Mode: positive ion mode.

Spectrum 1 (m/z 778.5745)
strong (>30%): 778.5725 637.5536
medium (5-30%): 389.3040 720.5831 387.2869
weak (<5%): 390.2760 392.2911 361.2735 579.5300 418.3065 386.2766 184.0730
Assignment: Ion formula C45H81NO7P+; adduct and structure open. Observed at 7.4 min.

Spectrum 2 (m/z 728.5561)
strong (>30%): 728.5577 [C41H79NO7P+ (precursor)] 337.2737 [C21H37O3+] 392.2924 [C20H43NO4P+]
medium (5-30%): 587.5394 [C39H71O3+] 339.2887 [C21H39O3+] 460.2805 [C23H43NO6P+] 307.2981 [C21H39O+]
weak (<5%): 390.2758 [C20H41NO4P+] 294.3153 [C20H40N+] 710.5473 [C41H77NO6P+ (H2O lost)]
Assignment: Tentatively the lipid PE O-36:3 (C41H78NO7P, [M+H]+). Observed at 7.4 min.

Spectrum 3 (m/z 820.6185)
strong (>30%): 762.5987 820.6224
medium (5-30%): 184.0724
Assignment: Best ion formula, uncertain: C48H87NO7P+. This scan alone may not settle the call. Observed at 7.4 min.

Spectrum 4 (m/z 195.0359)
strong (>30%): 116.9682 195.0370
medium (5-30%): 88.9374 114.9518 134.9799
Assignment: Reads as inorganic or metal-containing ion. Observed at 7.4 min.

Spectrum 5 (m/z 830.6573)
strong (>30%): 772.6187 [C44H87NO7P+ (C3H6O lost)]
medium (5-30%): 830.6596 [C47H93NO8P+ (precursor)] 184.0736 [C5H15NO4P+]
Assignment: Tentatively the lipid PC 39:1 (C47H92NO8P, [M+H]+). Observed at 7.5 min.

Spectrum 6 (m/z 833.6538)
strong (>30%): 833.6486 [C47H91N2NaO6P+ (precursor)]
medium (5-30%): 774.5741 [C44H82NNaO6P+ (C3H9N lost)] 775.6516 650.5808
weak (<5%): 184.0733 185.0775
Assignment: Likely the lipid SM 42:3;O2 (C47H91N2O6P, [M+Na]+). This scan alone may not settle the call. Observed at 7.7 min.

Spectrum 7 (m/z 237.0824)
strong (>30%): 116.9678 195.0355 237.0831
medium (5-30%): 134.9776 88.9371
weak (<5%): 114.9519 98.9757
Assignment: Reads as calcium adduct ion (CaC8H21O3S+). Observed at 7.7 min.

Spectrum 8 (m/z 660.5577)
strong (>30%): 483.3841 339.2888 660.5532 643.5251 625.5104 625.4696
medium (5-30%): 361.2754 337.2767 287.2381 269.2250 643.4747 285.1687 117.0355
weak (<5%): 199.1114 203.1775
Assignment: Ion formula C41H74NO5+; adduct and structure open. Observed at 7.7 min.

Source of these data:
Species: Homo sapiens
Sample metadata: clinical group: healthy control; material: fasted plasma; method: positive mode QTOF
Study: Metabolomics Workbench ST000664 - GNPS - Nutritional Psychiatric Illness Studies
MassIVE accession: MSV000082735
